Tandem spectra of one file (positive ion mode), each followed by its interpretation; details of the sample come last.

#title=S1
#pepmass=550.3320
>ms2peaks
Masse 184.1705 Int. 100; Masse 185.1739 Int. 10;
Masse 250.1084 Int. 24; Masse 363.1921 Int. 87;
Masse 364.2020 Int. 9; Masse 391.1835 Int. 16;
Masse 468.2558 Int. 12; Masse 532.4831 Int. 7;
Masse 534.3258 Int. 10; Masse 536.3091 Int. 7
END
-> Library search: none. Tentative formulas, best first: C29H48N3O5S+ 0.13. Retention 5.5 min.

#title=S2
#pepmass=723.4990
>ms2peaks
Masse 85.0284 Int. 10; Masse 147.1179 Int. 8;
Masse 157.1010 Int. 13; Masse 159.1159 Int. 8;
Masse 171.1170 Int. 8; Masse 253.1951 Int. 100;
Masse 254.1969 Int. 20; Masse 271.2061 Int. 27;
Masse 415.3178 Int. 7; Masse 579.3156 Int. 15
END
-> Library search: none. Formula: undetermined. Low-mass fragments fit 171.1170 C13H15+, 157.1010 C12H13+, 147.1179 C11H15+, 85.0284 C4H5O2+. Retention 5.5 min.

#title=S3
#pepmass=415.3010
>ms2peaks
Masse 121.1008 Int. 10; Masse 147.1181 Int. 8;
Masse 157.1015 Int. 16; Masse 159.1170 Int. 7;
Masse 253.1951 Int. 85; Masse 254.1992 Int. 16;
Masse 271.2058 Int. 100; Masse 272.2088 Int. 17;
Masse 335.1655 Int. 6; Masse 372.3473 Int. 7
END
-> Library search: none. Tentative formulas, best first: C30H39O+ 0.66. Under C30H39O+: main product ions: 271.2058 C19H27O+, 253.1951 C19H25+, 159.1170 C12H15+, 157.1015 C12H13+, 147.1181 C11H15+, 121.1008 C9H13+. Retention 5.6 min.

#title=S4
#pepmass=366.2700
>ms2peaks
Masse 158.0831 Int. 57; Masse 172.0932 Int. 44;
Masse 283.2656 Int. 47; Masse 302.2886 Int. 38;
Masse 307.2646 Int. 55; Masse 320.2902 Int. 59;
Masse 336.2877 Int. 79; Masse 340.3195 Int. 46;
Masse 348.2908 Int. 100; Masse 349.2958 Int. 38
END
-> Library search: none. Formula: undetermined. Retention 5.6 min.

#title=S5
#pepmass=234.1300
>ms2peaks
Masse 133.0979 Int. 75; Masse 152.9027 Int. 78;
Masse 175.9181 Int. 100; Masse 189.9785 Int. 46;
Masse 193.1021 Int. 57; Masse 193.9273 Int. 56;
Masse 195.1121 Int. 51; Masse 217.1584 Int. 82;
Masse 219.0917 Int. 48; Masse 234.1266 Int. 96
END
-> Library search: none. Formula: undetermined. Retention 5.6 min.

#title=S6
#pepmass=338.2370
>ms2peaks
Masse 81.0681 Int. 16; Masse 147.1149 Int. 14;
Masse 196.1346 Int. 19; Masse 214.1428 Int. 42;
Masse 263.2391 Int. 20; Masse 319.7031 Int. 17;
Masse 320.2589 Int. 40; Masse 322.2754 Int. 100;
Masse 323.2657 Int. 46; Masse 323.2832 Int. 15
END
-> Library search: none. Formula: undetermined. Retention 5.6 min.

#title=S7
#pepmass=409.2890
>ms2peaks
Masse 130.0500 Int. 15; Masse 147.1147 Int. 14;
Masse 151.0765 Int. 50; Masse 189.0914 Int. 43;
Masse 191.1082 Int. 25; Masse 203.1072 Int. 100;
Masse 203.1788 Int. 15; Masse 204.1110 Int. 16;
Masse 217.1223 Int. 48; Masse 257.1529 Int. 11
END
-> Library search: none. Formula: undetermined. Low-mass fragments fit 130.0500 C5H8NO3+. Retention 5.6 min.

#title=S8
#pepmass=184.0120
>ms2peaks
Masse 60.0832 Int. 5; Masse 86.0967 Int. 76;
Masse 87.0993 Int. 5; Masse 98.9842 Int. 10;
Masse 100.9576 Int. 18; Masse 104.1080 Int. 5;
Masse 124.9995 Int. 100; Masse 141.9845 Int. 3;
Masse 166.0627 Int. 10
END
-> Likely inorganic or metal-containing ion. A better scan would help confirm this. (p = 0.53). Retention 5.7 min.

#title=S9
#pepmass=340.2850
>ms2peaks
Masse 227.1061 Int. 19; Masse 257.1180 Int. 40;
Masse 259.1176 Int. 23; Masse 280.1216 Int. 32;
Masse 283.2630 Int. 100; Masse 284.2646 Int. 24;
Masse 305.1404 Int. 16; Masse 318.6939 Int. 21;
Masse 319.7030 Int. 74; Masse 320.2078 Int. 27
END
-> Best ion formula, uncertain: C20H38NO3+. A better scan would help confirm this. Retention 5.7 min.

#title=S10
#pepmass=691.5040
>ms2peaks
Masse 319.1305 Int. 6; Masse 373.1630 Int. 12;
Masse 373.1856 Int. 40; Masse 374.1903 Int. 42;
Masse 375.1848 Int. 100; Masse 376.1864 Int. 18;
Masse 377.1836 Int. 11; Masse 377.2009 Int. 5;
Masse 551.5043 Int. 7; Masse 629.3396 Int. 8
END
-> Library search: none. Tentative formulas, best first: C36H72N2O8P+ 0.48. Retention 5.7 min.

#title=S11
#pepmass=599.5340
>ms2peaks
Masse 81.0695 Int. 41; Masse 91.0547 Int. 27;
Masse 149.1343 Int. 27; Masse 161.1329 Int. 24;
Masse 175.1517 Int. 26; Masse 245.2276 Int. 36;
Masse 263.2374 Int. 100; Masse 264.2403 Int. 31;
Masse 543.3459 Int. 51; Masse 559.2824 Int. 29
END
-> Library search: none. Formula: undetermined. Low-mass fragments fit 161.1329 C12H17+, 91.0547 C7H7+, 81.0695 C6H9+. Retention 5.7 min.

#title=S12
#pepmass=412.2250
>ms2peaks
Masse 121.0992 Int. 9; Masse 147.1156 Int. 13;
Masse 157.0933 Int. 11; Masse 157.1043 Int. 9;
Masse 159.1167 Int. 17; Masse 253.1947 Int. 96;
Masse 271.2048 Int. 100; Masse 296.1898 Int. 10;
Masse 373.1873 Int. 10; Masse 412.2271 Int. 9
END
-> Best ion formula, uncertain: C21H35NO5P+. Retention 5.7 min.

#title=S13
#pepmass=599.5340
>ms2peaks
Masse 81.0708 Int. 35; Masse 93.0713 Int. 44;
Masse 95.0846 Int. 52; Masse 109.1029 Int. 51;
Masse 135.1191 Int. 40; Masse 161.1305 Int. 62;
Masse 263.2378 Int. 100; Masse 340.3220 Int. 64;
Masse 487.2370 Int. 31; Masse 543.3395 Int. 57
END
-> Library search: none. Formula: undetermined. Low-mass fragments fit 81.0708 C6H9+. Retention 5.7 min.

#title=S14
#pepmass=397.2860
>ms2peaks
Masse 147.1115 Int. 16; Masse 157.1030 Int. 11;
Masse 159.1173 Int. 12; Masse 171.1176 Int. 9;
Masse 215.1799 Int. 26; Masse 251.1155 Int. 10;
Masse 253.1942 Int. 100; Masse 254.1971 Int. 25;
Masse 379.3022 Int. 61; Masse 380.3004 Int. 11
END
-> Best ion formula, uncertain: C25H37N2O2+. Retention 5.7 min.

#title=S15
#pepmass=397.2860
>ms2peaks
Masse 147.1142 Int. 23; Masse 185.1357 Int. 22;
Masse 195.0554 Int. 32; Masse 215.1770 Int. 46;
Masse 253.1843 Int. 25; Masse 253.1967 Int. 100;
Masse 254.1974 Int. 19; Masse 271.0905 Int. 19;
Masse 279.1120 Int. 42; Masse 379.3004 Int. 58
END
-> Best ion formula, uncertain: C25H37N2O2+. Retention 5.8 min.

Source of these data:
Source: Lecanicillium psalliotae
Mass spectrometer: Xevo TQ MS
This injection: strain: H35; medium: oats
Data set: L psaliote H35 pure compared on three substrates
Keywords: Hyperparasite fungi
Repository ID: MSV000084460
